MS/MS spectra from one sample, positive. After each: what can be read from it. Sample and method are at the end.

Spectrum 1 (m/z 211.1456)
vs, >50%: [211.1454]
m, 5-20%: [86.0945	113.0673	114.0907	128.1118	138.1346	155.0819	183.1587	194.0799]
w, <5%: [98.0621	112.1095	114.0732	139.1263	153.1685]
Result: Composition C11H19N2O2+; not identified further. A better scan would help confirm this. RT = 8.6 min

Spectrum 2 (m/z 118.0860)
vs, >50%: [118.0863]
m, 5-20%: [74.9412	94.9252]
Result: Composition C5H12NO2+; not identified further. A better scan would help confirm this. RT = 8.6 min

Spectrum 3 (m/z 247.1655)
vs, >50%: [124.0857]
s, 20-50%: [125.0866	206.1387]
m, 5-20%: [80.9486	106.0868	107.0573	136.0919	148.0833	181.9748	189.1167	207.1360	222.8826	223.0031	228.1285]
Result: Tentative composition C12H19N6+. A better scan would help confirm this. Estimated probability 0.86. RT = 8.6 min.
Assigned peaks: m/z 207.1360 C9H15N6+; m/z 206.1387 C10H16N5+; m/z 124.0857 C6H10N3+

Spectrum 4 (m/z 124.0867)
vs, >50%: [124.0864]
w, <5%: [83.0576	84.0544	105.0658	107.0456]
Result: Composition C6H10N3+; not identified further. RT = 8.7 min

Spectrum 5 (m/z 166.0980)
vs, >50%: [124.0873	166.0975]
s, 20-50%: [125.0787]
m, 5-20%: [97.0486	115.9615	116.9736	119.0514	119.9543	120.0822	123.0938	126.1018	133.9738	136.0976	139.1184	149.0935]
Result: C8H12N3O+; most likely C8H11N3O as [M+H]+. No structure assigned. A better scan would help confirm this. Estimated probability 0.83. RT = 8.7 min.
Candidates for C8H11N3O [M+H]+, with the chance of each: N-(2,5-dimethylpyrimidin-4-yl)acetamide, CC(=O)Nc1nc(C)ncc1C (in silico): 0.08; CC(=O)Nc1cnc(C)nc1C (in silico): 0.04; CC(=O)Nc1nc(C)cnc1C (in silico): 0.03; something else: 0.85
Assigned peaks: m/z 166.0975 precursor; m/z 124.0873 C6H10N3+

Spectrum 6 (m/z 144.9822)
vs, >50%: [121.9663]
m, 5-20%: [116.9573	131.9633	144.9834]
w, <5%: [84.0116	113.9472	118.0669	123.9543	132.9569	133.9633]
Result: Likely inorganic or metal-containing ion. A better scan would help confirm this. Estimated probability 0.78. RT = 9.0 min

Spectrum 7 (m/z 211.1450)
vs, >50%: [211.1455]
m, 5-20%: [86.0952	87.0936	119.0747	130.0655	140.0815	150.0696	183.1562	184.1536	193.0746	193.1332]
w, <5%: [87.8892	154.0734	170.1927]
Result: Composition C11H19N2O2+; not identified further. A better scan would help confirm this. RT = 9.1 min

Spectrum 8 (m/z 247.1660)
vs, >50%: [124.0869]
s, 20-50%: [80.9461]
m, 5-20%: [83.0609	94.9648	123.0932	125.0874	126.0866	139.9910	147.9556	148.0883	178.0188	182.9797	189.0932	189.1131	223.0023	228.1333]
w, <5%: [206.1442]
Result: Tentative composition C11H23N2O4+. Estimated probability 0.63. RT = 9.3 min.
Assigned peaks: m/z 189.1131 C9H17O4+; m/z 83.0609 C4H7N2+

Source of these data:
Sample origin: Escherichia coli
Instrument: maXis 4G
Preparation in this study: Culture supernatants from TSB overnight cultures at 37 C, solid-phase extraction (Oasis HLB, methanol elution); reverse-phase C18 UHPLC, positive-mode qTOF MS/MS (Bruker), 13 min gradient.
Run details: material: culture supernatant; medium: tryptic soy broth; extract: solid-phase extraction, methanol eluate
Data set: AMG Bloom Attack
Keywords: bacteria, cultures, bloom
